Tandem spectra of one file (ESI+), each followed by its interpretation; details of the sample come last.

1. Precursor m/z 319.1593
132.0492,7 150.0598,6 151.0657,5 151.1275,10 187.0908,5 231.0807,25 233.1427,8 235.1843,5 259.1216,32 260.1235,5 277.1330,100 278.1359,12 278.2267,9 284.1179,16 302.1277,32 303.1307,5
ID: Reads as metal adduct ion. tR 178 s.

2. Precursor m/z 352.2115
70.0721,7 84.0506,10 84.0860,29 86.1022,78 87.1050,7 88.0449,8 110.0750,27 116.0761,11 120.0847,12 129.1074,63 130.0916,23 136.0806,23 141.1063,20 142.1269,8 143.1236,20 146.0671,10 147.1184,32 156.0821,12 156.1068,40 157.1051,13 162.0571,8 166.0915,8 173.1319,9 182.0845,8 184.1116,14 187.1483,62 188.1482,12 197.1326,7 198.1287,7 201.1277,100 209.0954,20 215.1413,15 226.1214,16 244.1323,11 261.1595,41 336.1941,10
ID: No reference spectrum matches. No confident formula. Small ions: 156.0821 C11H10N+, 147.1184 C11H15+. tR 178 s.

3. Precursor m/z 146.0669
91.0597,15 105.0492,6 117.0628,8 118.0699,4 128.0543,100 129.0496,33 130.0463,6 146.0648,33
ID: Likely formula C6H11NOS ([M+H]+, ion C6H12NOS+). tR 190 s.
Peaks:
- 91.0597: C4H11S+ (C2HNO lost)
- 118.0699: C5H12NS+ (CO lost)
- 128.0543: C6H10NS+ (H2O lost)
- 146.0648: C6H12NOS+ precursor

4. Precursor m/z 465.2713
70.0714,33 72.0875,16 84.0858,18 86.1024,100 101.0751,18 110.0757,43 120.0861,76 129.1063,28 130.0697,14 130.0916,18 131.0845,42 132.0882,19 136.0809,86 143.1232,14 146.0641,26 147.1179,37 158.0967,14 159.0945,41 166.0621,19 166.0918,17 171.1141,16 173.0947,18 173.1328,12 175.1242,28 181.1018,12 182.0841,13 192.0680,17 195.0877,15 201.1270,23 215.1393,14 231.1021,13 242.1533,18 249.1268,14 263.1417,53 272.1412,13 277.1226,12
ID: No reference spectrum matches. No confident formula. Small ions: 147.1179 C11H15+. tR 196 s.

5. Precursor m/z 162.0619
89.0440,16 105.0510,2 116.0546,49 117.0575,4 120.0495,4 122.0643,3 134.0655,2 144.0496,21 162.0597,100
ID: Likely formula C6H11NO2S ([M+H]+, ion C6H12NO2S+). tR 204 s.
Peaks:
- 89.0440: C4H9S+ (C2H3NO2 lost)
- 116.0546: C5H10NS+ (CH2O2 lost)
- 120.0495: C4H10NOS+ (C2H2O lost)
- 134.0655: C5H12NOS+ (CO lost)
- 144.0496: C6H10NOS+ (H2O lost)
- 162.0597: C6H12NO2S+ precursor

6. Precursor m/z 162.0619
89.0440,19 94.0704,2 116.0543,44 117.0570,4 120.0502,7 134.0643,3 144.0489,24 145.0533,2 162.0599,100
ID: Likely formula C6H11NO2S ([M+H]+, ion C6H12NO2S+). tR 205 s.
Peaks:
- 89.0440: C4H9S+ (C2H3NO2 lost)
- 116.0543: C5H10NS+ (CH2O2 lost)
- 134.0643: C5H12NOS+ (CO lost)
- 144.0489: C6H10NOS+ (H2O lost)
- 162.0599: C6H12NO2S+ precursor

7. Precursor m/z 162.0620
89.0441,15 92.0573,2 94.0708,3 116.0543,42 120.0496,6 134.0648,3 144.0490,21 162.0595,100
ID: Likely formula C6H11NO2S ([M+H]+, ion C6H12NO2S+). tR 206 s.
Peaks:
- 116.0543: C5H10NS+ (CH2O2 lost)
- 120.0496: C4H10NOS+ (C2H2O lost)
- 134.0648: C5H12NOS+ (CO lost)
- 144.0490: C6H10NOS+ (H2O lost)
- 162.0595: C6H12NO2S+ precursor

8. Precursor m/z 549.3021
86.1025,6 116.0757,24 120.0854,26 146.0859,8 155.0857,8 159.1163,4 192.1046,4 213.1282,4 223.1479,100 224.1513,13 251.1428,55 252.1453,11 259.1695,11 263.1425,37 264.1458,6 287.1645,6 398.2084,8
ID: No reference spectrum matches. Formula candidates: C29H45N2O6S+ (score 0.14, explains 90%). tR 218 s.

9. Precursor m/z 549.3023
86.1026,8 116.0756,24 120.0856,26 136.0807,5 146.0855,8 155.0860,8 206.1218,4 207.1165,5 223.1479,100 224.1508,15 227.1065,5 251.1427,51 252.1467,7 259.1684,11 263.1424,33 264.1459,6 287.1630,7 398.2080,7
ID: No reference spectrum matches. Formula candidates: C29H45N2O6S+ (score 0.15, explains 87%). tR 220 s.

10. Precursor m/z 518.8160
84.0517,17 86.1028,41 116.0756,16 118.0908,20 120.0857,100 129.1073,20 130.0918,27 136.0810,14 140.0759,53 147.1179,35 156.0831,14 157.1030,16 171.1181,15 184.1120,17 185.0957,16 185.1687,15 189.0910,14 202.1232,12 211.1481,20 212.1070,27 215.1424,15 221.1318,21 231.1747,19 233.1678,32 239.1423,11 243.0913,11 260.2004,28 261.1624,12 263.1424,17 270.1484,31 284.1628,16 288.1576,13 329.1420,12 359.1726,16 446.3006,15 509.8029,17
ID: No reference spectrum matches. No confident formula. Small ions: 171.1181 C13H15+, 157.1030 C12H13+, 147.1179 C11H15+. tR 232 s.

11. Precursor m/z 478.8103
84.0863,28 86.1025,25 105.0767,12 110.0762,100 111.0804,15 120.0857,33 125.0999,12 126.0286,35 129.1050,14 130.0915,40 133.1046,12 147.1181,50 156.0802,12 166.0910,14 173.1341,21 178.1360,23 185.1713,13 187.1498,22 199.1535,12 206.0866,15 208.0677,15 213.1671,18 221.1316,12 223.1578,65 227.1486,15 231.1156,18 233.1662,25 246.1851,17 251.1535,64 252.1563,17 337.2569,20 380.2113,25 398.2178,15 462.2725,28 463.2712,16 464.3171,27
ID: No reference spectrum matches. No confident formula. Small ions: 173.1341 C13H17+, 147.1181 C11H15+. tR 249 s.

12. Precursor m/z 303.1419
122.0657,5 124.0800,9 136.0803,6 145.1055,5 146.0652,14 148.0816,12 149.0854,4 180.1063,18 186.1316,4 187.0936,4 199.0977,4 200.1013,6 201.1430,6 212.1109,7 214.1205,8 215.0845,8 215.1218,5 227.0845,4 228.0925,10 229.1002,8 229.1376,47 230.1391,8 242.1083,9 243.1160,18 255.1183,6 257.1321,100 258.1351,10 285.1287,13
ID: Best ion formula, uncertain: C13H23N2O4S+. This scan alone may not settle the call. tR 252 s.
Peaks:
- 122.0657: C4H12NOS+
- 136.0803: C5H14NOS+
- 145.1055: C8H17S+
- 146.0652: C6H12NOS+
- 180.1063: C7H18NO2S+
- 186.1316: C10H20NS+
- 199.0977: C10H15O4+
- 201.1430: C10H21N2S+
- 212.1109: C11H18NOS+ (C2H5NO3 lost)
- 215.0845: C9H15N2O2S+ (C4H8O2 lost)
- 215.1218: C10H19N2OS+ (C3H4O3 lost)
- 227.0845: C10H15N2O2S+ (C3H8O2 lost)
- 229.1002: C10H17N2O2S+ (C3H6O2 lost)
- 229.1376: C11H21N2OS+ (C2H2O3 lost)
- 243.1160: C11H19N2O2S+ (C2H4O2 lost)
- 255.1183: C12H19N2O2S+ (CH4O2 lost)
- 257.1321: C12H21N2O2S+ (CH2O2 lost)
- 285.1287: C13H21N2O3S+ (H2O lost)

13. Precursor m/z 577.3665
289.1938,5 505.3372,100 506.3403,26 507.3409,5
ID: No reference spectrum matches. Formula candidates: C33H54O6P+ (score 0.14, explains 94%). tR 331 s.

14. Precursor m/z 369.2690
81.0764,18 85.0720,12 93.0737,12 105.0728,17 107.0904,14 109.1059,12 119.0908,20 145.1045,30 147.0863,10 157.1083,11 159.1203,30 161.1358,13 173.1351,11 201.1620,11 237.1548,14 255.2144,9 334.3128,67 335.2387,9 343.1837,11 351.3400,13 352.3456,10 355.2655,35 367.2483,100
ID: Best ion formula, uncertain: C21H37O5+. This scan alone may not settle the call. tR 337 s.

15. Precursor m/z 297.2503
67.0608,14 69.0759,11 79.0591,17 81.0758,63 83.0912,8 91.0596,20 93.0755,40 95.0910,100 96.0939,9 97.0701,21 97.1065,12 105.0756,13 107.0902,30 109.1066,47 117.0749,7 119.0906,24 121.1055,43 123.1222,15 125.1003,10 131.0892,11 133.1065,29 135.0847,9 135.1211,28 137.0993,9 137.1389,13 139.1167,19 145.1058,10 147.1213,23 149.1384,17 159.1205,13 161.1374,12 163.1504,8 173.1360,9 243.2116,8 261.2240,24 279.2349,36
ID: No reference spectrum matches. No confident formula. tR 350 s.

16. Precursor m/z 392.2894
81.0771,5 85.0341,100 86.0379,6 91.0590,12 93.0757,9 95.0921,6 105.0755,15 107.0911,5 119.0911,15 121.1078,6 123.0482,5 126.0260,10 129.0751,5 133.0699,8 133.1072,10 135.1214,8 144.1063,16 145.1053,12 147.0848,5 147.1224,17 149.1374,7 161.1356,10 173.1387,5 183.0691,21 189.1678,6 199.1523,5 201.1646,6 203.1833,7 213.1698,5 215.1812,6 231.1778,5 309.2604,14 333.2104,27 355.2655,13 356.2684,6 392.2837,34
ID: Best ion formula, uncertain: C24H39O4+. What was isolated is the M+1 isotope of that ion. tR 363 s.

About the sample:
Sample origin: Mus musculus
Acquired on: impact
Latitude and longitude as deposited: 32.84 N, 117.26 W
Time: day 28 post-infection
Method: LC-MS C18 positive ESI, maXis Impact
Treatment: Trypanosoma cruzi infection (CL+Luc)
Extract: 50% methanol
Infection phase: post
Material: feces
Health: Chagas disease (infected)
